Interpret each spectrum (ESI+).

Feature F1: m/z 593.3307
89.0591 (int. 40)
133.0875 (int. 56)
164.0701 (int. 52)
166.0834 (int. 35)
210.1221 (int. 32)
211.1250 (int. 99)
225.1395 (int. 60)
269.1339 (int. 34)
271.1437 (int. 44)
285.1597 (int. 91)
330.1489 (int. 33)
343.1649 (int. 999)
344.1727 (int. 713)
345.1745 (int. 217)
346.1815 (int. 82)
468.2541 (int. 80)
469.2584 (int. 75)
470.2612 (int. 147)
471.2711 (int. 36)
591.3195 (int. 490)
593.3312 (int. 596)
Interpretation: C33H45N4O6+; most likely C33H44N4O6 as [M+H]+. No structure assigned. Class: Tetrapyrroles and derivatives. (p = 0.84). tR 3.9 min.
Candidates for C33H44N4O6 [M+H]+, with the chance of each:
- CCC1=C(C)C(=O)NC1CC1=NC(=Cc2[nH]c(CC3NC(=O)C(CC)C3C)c(C)c2CCC(=O)O)C(CCC(=O)O)=C1C (in silico): 0.12
- CCC=C(C)C(Cc1[nH]c(C=C2N=C(CC3NC(=O)C(C)=C3CC)C(C)=C2CCC(=O)O)c(CCC(=O)O)c1C)NC=O: 0.04
- something else: 0.84
Peaks:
- m/z 593.3312 C33H45N4O6+ precursor
- m/z 470.2612 C26H36N3O5+
- m/z 469.2584 C28H37O6+
- m/z 468.2541 C31H34NO3+
- m/z 346.1815 C23H24NO2+
- m/z 344.1727 C19H24N2O4+•
- m/z 343.1649 C19H23N2O4+
- m/z 285.1597 C17H21N2O2+
- m/z 271.1437 C16H19N2O2+
- m/z 225.1395 C15H17N2+
- m/z 164.0701 C9H10NO2+

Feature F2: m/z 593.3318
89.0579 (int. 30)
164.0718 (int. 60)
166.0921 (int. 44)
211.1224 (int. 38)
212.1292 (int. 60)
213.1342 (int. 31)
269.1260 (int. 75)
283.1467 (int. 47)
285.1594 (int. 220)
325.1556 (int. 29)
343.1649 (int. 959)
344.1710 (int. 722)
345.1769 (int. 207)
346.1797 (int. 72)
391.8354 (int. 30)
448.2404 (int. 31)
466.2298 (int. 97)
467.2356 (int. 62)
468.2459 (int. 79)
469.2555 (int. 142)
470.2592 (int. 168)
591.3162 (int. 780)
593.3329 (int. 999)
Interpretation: C33H45N4O6+; most likely C33H44N4O6 as [M+H]+. No structure assigned. Class: Tetrapyrroles and derivatives. (p = 0.84). tR 3.9 min.
Candidates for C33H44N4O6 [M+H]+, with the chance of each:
- CCC1=C(C)C(=O)NC1CC1=NC(=Cc2[nH]c(CC3NC(=O)C(CC)C3C)c(C)c2CCC(=O)O)C(CCC(=O)O)=C1C (in silico): 0.12
- CCC=C(C)C(Cc1[nH]c(C=C2N=C(CC3NC(=O)C(C)=C3CC)C(C)=C2CCC(=O)O)c(CCC(=O)O)c1C)NC=O: 0.04
- something else: 0.84
Peaks:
- m/z 593.3329 C33H45N4O6+ precursor
- m/z 469.2555 C28H37O6+
- m/z 468.2459 C26H34N3O5+
- m/z 466.2298 C26H32N3O5+
- m/z 344.1710 C19H24N2O4+•
- m/z 343.1649 C19H23N2O4+
- m/z 285.1594 C17H21N2O2+
- m/z 283.1467 C22H19+

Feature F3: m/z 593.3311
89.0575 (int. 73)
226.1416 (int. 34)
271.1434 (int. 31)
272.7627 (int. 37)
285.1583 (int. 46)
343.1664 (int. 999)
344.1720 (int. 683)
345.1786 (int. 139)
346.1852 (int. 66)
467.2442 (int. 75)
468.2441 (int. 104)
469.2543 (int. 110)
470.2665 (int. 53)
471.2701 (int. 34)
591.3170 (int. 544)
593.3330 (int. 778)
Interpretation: C33H45N4O6+; most likely C33H44N4O6 as [M+H]+. No structure assigned. Class: Tetrapyrroles and derivatives. (p = 0.84). tR 3.9 min.
Candidates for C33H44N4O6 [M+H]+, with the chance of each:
- CCC1=C(C)C(=O)NC1CC1=NC(=Cc2[nH]c(CC3NC(=O)C(CC)C3C)c(C)c2CCC(=O)O)C(CCC(=O)O)=C1C (in silico): 0.12
- CCC=C(C)C(Cc1[nH]c(C=C2N=C(CC3NC(=O)C(C)=C3CC)C(C)=C2CCC(=O)O)c(CCC(=O)O)c1C)NC=O: 0.04
- something else: 0.84
Peaks:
- m/z 593.3330 C33H45N4O6+ precursor
- m/z 469.2543 C26H35N3O5+•
- m/z 345.1786 C19H25N2O4+
- m/z 344.1720 C19H24N2O4+•
- m/z 343.1664 C19H23N2O4+
- m/z 285.1583 C17H21N2O2+

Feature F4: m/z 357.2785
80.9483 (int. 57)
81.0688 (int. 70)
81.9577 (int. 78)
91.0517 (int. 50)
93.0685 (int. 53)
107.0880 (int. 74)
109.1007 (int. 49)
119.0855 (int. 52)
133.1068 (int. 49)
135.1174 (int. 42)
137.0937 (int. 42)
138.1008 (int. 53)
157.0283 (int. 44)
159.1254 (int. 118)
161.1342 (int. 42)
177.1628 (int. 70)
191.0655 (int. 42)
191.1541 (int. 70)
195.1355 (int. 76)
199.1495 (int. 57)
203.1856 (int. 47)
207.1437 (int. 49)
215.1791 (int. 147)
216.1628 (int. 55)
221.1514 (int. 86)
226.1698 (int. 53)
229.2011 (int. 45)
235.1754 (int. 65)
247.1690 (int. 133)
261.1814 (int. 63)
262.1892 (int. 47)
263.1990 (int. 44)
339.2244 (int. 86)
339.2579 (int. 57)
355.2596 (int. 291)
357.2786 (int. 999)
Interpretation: The ion is C24H37O2+. A better scan would help confirm this. tR 4.4 min.

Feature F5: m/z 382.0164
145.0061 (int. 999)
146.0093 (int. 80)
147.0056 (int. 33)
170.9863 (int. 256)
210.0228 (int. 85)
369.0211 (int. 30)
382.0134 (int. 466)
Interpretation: Likely 5'-Carboxy meloxicam, CN1C(C(=O)Nc2ncc(C(=O)O)s2)=C(O)c2ccccc2S1(=O)=O (C14H11N3O6S2, [M+H]+). Class: Benzothiazines. (p = 0.76). tR 4.1 min.
Candidates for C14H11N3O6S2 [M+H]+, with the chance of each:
- 5'-Carboxy meloxicam, CN1C(C(=O)Nc2ncc(C(=O)O)s2)=C(O)c2ccccc2S1(=O)=O: 0.76
- something else: 0.24
Peaks:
- m/z 382.0134 C14H12N3O6S2+ precursor
- m/z 210.0228 C9H8NO3S+
- m/z 170.9863 C5H3N2O3S+
- m/z 145.0061 C4H5N2O2S+

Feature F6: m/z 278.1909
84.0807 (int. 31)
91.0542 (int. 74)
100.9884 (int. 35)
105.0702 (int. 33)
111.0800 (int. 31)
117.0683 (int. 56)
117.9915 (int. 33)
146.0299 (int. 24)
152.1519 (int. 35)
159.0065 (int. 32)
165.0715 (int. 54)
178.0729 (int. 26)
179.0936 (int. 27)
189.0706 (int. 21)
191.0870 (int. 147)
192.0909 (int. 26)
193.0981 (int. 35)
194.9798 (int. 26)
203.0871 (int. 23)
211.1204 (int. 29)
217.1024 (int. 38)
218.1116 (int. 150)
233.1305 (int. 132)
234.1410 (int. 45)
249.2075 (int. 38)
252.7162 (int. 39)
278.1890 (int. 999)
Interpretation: The ion is C20H24N+. tR 4.4 min.

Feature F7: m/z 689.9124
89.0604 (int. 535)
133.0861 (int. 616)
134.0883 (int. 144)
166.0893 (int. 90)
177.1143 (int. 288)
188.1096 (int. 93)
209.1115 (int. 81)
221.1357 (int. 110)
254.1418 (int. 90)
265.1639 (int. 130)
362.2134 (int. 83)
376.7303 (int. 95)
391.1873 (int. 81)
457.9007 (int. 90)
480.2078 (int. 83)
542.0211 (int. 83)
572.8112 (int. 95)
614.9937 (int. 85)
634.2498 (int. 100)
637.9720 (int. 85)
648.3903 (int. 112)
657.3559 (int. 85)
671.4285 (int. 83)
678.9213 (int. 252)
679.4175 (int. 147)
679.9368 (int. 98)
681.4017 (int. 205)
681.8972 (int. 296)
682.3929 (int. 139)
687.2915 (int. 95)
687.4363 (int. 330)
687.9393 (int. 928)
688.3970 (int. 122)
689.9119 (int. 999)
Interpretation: Fragments with one fitting formula: 89.0604 C4H9O2+. tR 3.9 min.

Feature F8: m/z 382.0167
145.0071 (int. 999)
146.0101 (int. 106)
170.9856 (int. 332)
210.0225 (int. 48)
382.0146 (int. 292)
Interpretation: Likely 5'-Carboxy meloxicam, CN1C(C(=O)Nc2ncc(C(=O)O)s2)=C(O)c2ccccc2S1(=O)=O (C14H11N3O6S2, [M+H]+). Class: Benzothiazines. (p = 0.78). tR 4.1 min.
Candidates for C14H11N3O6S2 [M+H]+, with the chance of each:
- 5'-Carboxy meloxicam, CN1C(C(=O)Nc2ncc(C(=O)O)s2)=C(O)c2ccccc2S1(=O)=O: 0.78
- something else: 0.22
Peaks:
- m/z 382.0146 C14H12N3O6S2+ precursor
- m/z 210.0225 C9H8NO3S+
- m/z 170.9856 C5H3N2O3S+
- m/z 145.0071 C4H5N2O2S+

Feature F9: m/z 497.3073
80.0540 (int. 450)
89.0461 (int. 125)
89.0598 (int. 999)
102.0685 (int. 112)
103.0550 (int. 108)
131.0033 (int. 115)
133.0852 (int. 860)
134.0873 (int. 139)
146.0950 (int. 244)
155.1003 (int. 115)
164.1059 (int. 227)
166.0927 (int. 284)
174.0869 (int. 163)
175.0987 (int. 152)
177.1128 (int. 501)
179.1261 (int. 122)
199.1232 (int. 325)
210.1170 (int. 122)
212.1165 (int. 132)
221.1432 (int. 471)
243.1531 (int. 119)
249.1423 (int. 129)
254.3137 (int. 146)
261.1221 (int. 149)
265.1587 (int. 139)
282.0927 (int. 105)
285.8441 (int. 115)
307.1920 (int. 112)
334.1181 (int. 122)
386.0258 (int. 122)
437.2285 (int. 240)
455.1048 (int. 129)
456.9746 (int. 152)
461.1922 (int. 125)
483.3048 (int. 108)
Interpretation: Fragments with one fitting formula: 103.0550 C8H7+, 89.0598 C4H9O2+. tR 4.0 min.

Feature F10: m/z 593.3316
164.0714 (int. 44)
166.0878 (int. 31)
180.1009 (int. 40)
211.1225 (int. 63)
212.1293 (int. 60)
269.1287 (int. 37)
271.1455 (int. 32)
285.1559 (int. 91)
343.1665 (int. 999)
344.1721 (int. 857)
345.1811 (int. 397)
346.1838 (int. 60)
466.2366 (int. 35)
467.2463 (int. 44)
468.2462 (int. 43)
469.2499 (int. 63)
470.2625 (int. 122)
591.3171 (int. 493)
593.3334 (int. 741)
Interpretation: C33H45N4O6+; most likely C33H44N4O6 as [M+H]+. No structure assigned. Class: Tetrapyrroles and derivatives. (p = 0.85). tR 4.0 min.
Candidates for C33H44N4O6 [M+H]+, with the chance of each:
- CCC1=C(C)C(=O)NC1CC1=NC(=Cc2[nH]c(CC3NC(=O)C(CC)C3C)c(C)c2CCC(=O)O)C(CCC(=O)O)=C1C (in silico): 0.12
- CCC=C(C)C(Cc1[nH]c(C=C2N=C(CC3NC(=O)C(C)=C3CC)C(C)=C2CCC(=O)O)c(CCC(=O)O)c1C)NC=O: 0.04
- something else: 0.84
Peaks:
- m/z 593.3334 C33H45N4O6+ precursor
- m/z 470.2625 C26H36N3O5+
- m/z 469.2499 C30H33N2O3+
- m/z 468.2462 C26H34N3O5+
- m/z 345.1811 C19H25N2O4+
- m/z 344.1721 C19H24N2O4+•
- m/z 285.1559 C12H21N4O4+
- m/z 211.1225 C14H15N2+
- m/z 180.1009 C10H14NO2+

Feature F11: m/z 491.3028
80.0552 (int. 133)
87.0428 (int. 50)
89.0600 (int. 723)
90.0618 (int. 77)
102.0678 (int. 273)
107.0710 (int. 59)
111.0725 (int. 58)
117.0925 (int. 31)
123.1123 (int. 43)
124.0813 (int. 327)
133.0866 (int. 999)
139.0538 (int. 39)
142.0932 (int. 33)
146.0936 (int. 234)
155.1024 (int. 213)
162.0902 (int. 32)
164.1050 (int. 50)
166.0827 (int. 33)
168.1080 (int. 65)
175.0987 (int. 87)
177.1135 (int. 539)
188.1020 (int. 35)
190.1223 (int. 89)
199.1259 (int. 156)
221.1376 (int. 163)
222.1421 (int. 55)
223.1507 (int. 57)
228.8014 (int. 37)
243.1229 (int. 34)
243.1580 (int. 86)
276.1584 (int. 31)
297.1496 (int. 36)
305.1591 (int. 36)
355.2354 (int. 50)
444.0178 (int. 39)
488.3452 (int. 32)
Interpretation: Fragments with one fitting formula: 107.0710 C4H11O3+, 89.0600 C4H9O2+. tR 4.0 min.

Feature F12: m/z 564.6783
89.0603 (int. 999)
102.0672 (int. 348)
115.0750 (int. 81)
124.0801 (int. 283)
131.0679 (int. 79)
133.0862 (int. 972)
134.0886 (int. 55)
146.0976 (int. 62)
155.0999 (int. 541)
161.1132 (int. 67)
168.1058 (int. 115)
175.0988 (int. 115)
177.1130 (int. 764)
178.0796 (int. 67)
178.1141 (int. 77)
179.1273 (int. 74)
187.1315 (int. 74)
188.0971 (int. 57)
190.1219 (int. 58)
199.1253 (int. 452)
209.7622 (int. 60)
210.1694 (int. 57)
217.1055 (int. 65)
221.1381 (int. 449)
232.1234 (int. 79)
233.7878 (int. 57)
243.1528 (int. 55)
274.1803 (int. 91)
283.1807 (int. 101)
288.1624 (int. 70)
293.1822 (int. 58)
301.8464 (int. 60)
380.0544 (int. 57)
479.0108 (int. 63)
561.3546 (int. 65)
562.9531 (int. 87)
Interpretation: Fragments with one fitting formula: 89.0603 C4H9O2+. tR 4.1 min.

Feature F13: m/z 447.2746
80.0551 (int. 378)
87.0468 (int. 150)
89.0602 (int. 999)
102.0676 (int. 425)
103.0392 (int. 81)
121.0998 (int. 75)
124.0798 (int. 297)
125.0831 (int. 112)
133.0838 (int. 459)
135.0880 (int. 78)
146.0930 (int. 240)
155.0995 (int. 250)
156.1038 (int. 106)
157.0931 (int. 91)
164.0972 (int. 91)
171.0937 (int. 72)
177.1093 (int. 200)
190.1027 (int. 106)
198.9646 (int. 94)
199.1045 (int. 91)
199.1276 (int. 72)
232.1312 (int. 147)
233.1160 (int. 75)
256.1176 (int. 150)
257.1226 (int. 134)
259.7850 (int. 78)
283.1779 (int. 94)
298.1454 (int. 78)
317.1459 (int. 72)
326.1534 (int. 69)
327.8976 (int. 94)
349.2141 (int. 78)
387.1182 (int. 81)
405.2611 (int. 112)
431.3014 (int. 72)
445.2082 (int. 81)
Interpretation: Tentative composition C26H39O6+. Much of the strong signal is not assigned to this ion. tR 3.9 min.

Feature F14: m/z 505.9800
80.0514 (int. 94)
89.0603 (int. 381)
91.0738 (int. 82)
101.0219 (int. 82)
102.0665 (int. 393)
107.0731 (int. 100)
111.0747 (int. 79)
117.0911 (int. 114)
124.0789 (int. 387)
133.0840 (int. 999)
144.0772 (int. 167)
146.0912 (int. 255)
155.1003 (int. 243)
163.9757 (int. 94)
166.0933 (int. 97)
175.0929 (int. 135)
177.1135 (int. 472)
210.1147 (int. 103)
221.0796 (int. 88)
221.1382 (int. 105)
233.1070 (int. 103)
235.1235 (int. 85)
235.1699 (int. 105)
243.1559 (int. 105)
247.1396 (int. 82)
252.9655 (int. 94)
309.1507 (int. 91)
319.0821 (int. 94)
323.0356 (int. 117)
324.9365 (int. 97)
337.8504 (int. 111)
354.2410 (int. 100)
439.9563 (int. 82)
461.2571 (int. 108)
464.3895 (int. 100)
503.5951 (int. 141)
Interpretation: Fragments with one fitting formula: 146.0912 C5H12N3O2+, 117.0911 C6H13O2+, 89.0603 C4H9O2+. tR 4.0 min.

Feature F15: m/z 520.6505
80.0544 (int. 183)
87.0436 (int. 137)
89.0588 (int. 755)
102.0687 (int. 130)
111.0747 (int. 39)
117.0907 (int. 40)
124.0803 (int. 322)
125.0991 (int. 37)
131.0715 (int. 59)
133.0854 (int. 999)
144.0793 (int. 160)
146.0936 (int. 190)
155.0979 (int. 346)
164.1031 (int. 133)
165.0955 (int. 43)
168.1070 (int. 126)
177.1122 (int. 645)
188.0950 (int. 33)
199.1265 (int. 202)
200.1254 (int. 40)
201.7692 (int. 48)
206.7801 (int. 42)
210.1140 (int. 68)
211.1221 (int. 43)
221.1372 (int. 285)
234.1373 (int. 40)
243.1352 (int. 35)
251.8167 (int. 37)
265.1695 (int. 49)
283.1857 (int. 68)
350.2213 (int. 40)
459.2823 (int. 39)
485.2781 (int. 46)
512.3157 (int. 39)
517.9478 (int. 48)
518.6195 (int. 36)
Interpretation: Fragments with one fitting formula: 89.0588 C4H9O2+, 87.0436 C4H7O2+. tR 4.0 min.

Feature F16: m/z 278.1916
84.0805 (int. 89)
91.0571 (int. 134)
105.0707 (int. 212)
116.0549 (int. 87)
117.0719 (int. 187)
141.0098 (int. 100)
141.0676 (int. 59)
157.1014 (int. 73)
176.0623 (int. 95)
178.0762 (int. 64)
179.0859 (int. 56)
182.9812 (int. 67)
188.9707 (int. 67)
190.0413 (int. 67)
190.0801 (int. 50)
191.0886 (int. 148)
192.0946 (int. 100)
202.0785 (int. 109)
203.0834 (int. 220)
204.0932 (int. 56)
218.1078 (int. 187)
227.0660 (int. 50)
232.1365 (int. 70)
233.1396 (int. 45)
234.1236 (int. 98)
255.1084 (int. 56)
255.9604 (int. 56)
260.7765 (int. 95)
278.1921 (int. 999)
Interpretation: Fragments with one fitting formula: 157.1014 C12H13+, 84.0805 C5H10N+. tR 4.4 min.

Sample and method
Organism: Homo sapiens
Mass spectrometer: maXis impact HD
Material: stool (fecal swab)
Method: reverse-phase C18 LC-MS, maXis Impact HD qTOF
Extract: 90% ethanol-water
Data set: American Gut Phase 1 - Metabolomics
Keywords: human, stool, fecal, metabolome
Accession: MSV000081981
